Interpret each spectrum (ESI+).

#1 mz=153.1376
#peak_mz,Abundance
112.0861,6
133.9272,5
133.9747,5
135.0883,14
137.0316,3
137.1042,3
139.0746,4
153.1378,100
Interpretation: Ion formula probably C9H17N2+. tR 747 s.

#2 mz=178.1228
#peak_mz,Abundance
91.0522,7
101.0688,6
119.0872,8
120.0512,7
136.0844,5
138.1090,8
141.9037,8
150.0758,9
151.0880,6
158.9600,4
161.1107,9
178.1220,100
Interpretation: Ion formula probably C11H16NO+. tR 747 s.

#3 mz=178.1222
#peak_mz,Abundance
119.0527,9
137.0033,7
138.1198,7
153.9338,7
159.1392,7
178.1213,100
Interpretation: Ion formula probably C11H16NO+. tR 748 s.

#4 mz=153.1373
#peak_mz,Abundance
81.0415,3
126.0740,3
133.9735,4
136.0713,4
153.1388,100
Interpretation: Ion formula probably C9H17N2+. A better scan would help confirm this. tR 750 s.

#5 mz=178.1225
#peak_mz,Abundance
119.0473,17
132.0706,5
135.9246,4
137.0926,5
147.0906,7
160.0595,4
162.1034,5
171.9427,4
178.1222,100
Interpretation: Ion formula probably C11H16NO+. tR 750 s.

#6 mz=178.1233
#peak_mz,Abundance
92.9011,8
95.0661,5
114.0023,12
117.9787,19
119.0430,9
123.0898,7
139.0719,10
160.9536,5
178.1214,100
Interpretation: Ion formula probably C11H16NO+. A better scan would help confirm this. tR 751 s.

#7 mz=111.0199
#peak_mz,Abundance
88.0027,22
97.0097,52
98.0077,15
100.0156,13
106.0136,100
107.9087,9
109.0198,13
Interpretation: The ion is C2H8O3P+. A better scan would help confirm this. Much of the strong signal is not assigned to this ion. tR 756 s.

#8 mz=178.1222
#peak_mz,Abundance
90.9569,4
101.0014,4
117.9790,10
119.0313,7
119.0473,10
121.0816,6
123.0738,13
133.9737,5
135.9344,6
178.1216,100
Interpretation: Ion formula probably C11H16NO+. tR 756 s.

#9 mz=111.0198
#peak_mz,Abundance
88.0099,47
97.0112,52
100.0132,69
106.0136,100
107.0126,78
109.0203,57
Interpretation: The ion is C2H8O3P+. A better scan would help confirm this. Much of the strong signal is not assigned to this ion. tR 762 s.

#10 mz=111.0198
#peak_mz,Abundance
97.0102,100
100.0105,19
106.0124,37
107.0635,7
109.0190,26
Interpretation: Ion formula probably C2H8O3P+. A better scan would help confirm this. tR 762 s.

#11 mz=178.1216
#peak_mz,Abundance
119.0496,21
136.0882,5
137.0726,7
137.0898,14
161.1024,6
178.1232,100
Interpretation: Ion formula probably C11H16NO+. tR 763 s.

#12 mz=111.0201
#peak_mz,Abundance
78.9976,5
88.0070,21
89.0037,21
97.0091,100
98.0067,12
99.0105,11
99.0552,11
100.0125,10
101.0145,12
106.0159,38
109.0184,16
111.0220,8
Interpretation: Ion formula probably C2H8O3P+. A better scan would help confirm this. Much of the strong signal is not assigned to this ion. tR 766 s.

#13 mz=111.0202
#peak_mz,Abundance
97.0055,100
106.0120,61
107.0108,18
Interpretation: C2H8O3P+; most likely C2H7O3P as [M+H]+. No structure assigned. A better scan would help confirm this. tR 769 s.
Assigned peaks: 97.0055 CH6O3P+ (CH2 lost)

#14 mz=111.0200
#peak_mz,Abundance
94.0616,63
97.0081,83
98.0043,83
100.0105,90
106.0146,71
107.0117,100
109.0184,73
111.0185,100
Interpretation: Ion formula probably C2H8O3P+. A better scan would help confirm this. tR 770 s.

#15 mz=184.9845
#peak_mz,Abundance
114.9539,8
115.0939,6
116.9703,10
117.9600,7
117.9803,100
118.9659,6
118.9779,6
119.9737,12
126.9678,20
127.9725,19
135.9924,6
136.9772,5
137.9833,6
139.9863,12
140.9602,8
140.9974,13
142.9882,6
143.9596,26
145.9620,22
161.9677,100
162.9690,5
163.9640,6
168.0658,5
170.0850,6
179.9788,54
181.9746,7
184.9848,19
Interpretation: Likely inorganic or metal-containing ion. tR 771 s.

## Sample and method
Organism or sample type: Mus musculus
Acquired on: maXis
Run details: health: autism spectrum disorder model
Project: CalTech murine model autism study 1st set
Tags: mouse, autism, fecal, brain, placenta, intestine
